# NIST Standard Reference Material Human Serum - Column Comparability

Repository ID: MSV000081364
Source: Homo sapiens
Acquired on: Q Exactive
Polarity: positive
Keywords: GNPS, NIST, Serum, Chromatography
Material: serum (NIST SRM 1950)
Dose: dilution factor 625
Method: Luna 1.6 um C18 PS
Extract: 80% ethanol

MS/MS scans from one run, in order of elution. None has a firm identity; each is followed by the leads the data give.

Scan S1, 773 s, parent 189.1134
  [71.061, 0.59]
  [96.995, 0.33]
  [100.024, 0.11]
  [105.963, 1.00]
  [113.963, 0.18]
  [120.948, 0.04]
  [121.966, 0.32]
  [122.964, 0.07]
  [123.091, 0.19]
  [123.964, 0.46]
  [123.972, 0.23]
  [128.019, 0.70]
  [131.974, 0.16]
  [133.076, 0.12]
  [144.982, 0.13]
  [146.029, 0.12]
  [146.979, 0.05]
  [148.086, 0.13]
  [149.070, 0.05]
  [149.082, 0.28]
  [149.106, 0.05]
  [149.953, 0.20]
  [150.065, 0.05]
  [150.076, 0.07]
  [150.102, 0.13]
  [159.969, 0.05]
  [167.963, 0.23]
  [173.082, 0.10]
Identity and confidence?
Ion formula C10H13N4+; adduct and structure open. A better scan would help confirm this. Much of the strong signal is not assigned to this ion.

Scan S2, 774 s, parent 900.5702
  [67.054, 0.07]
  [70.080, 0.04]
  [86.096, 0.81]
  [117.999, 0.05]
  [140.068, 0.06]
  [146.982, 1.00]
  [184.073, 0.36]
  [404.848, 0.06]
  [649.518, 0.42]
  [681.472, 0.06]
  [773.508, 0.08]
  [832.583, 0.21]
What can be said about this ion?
Tentative composition C49H84NNaO10P+. Another ion of the same compound would help confirm this. (p = 0.78).
Peak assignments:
- m/z 67.054 C5H7+
- m/z 86.096 C5H12N+
- m/z 140.068 C5H11NNaO2+
- m/z 146.982 C2H5NaO4P+

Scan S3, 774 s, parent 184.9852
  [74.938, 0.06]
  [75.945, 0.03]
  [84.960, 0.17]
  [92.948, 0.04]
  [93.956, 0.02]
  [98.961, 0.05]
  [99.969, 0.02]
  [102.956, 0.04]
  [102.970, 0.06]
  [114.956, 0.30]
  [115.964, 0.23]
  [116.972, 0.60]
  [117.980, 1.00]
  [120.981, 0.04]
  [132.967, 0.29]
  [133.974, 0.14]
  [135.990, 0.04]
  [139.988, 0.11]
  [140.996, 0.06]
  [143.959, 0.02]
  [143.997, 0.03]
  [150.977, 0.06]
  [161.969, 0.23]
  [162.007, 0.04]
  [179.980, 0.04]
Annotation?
Likely inorganic or metal-containing ion. (p = 0.80)

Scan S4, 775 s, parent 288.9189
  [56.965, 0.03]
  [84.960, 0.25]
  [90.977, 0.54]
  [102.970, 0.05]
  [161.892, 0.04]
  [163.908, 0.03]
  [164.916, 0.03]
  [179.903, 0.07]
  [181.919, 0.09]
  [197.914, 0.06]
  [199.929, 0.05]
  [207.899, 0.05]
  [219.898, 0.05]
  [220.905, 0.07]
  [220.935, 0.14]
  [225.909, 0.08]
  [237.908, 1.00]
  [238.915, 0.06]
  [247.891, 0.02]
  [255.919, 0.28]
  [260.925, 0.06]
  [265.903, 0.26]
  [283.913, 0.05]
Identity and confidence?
Likely inorganic or metal-containing ion. (p = 0.80)

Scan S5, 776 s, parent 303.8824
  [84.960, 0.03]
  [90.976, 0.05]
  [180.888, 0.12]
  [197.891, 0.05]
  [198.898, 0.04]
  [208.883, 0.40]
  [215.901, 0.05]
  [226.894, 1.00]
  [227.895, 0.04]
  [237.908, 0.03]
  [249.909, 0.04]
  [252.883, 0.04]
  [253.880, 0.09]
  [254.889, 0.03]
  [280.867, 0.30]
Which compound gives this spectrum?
Likely inorganic or metal-containing ion. (p = 0.80)

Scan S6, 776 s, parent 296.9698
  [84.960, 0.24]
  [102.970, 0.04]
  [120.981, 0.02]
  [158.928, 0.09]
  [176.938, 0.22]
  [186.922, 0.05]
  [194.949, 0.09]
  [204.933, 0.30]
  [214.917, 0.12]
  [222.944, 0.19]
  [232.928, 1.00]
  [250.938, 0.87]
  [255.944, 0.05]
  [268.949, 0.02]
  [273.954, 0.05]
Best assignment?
Likely inorganic or metal-containing ion. (p = 0.80)

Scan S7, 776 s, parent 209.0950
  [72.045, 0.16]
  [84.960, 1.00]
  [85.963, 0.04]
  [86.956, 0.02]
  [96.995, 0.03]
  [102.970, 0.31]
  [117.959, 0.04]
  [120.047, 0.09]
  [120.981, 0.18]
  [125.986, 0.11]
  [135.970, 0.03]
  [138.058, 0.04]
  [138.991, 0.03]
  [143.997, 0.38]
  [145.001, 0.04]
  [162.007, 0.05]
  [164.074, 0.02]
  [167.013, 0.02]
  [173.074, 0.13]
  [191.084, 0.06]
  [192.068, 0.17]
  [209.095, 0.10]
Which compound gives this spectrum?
Precursor loses NH3 to 192.068, 2 H2O to 173.074. No formula scored well. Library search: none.

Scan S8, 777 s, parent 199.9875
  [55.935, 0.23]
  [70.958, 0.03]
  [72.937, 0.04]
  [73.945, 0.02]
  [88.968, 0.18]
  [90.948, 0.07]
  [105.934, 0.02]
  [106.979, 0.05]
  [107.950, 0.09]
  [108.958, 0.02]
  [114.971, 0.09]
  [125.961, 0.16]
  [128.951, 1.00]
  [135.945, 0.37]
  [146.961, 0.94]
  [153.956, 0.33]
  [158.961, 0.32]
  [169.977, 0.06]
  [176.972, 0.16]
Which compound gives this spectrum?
Likely inorganic or metal-containing ion. (p = 0.80)
